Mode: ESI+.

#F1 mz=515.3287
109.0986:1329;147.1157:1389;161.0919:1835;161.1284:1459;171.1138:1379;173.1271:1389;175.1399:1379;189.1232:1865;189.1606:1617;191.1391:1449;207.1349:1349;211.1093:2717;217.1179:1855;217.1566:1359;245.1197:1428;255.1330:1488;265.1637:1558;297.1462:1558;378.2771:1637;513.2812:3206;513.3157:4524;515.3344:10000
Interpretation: Fragments with one fitting formula: 161.1284 C7H17N2O2+, 161.0919 C6H13N2O3+. No formula scored well. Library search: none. Eluted at 290 s.

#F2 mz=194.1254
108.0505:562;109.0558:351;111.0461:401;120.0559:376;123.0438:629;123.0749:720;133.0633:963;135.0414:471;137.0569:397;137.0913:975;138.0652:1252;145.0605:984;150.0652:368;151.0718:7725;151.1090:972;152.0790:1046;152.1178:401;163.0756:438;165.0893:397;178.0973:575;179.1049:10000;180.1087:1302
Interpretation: Losses from the precursor: C3H6 to 152.0790. No formula scored well. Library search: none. Eluted at 380 s.

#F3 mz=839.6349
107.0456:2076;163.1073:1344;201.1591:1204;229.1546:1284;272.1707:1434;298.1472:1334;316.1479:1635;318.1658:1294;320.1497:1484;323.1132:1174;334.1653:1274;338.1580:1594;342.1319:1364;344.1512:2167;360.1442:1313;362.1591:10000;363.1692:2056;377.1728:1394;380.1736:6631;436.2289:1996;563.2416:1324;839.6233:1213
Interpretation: Fragments with one fitting formula: 163.1073 C6H15N2O3+. No formula scored well. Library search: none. Eluted at 549 s.

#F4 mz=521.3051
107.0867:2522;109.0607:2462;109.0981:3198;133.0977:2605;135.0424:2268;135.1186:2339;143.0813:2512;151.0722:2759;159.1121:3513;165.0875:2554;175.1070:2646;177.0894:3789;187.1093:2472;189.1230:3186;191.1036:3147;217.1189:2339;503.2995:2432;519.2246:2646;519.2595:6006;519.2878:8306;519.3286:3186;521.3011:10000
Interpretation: Fragments with one fitting formula: 143.0813 C6H11N2O2+. No formula scored well. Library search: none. Eluted at 254 s.

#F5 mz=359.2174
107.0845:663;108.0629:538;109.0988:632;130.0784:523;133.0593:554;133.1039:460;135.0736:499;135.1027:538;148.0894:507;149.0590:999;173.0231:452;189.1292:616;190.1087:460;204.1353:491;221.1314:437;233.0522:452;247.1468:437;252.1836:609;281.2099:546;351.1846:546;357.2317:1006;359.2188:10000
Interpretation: Tentative composition C20H32NaO4+. This scan alone may not settle the call. Eluted at 391 s.

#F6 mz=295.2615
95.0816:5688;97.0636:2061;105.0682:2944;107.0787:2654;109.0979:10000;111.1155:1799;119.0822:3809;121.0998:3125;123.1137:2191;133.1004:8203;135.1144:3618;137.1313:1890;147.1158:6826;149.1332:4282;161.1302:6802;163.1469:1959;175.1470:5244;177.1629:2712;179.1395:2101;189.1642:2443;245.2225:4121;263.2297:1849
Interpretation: No formula scored well. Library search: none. Eluted at 496 s.

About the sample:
Source: Atta texana
Mass spectrometer: maXis
This injection: method: C18 reversed phase LC, maXis Q-TOF, ESI positive; extract: dichloromethane-methanol (2:1); material: fungus garden; setting: fungus garden layer D
Title: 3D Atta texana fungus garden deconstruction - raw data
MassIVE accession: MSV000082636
